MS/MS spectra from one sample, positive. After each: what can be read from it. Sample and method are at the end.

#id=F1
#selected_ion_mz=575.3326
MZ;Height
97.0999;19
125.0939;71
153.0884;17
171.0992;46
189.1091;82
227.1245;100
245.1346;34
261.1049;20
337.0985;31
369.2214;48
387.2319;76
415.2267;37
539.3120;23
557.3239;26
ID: Mass differences fit H2O to 557.3239, 2 H2O to 539.3120. Fragments with one fitting formula: 97.0999 C7H13+. RT 5.7 min.

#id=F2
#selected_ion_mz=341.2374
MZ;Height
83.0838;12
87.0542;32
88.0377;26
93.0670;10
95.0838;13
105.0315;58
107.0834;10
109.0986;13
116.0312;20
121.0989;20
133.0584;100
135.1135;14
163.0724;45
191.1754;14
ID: Fragments with one fitting formula: 87.0542 C3H7N2O+. RT 5.8 min.

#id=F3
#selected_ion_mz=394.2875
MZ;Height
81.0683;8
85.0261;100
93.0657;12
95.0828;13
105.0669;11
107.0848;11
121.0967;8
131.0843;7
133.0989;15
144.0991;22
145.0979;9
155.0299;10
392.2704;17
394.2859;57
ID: Best ion formula, uncertain: C25H36N3O+. Estimated probability 0.58. RT 5.9 min.
Structure candidates for C25H35N3O [M+H]+, most likely first: CC1CCC2C(CCC3C2CCC2(C)C(C(=O)Cn4cc(C#N)cn4)CCC32)C1 (in silico) 0.11; something else 0.89

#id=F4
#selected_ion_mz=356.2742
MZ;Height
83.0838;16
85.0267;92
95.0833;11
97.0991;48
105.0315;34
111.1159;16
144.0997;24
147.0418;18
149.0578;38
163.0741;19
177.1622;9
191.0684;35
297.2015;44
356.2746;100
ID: Mass differences fit C3H9N to 297.2015. Fragments with one fitting formula: 111.1159 C8H15+. RT 5.7 min.

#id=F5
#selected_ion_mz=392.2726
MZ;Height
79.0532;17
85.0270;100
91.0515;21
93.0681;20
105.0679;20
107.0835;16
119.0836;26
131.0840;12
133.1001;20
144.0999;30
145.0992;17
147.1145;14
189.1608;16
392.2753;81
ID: Best ion formula, uncertain: C23H36NO4+. The selected precursor is its M+2 isotope peak. RT 5.7 min.

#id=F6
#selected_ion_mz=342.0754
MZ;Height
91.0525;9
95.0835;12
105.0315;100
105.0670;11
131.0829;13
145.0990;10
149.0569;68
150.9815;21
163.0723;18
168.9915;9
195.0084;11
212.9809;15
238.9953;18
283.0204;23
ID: Likely calcium adduct ion: CaC17H19N2OCl+. Estimated probability 0.55. RT 6.0 min.

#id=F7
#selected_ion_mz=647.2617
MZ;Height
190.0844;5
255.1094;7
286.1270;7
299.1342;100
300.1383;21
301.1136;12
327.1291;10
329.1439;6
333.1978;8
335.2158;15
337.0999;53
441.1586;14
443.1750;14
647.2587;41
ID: Tentative formulas, best first: C35H39N2O10+ (score 0.19, explains 100%). RT 5.7 min.

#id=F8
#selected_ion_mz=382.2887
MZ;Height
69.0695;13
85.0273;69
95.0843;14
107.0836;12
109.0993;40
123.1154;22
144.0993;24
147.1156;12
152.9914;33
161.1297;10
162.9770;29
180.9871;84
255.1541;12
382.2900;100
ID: Fragments with one fitting formula: 69.0695 C5H9+. RT 5.8 min.

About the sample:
Sample origin: Homo sapiens
Acquired on: maXis
Preparation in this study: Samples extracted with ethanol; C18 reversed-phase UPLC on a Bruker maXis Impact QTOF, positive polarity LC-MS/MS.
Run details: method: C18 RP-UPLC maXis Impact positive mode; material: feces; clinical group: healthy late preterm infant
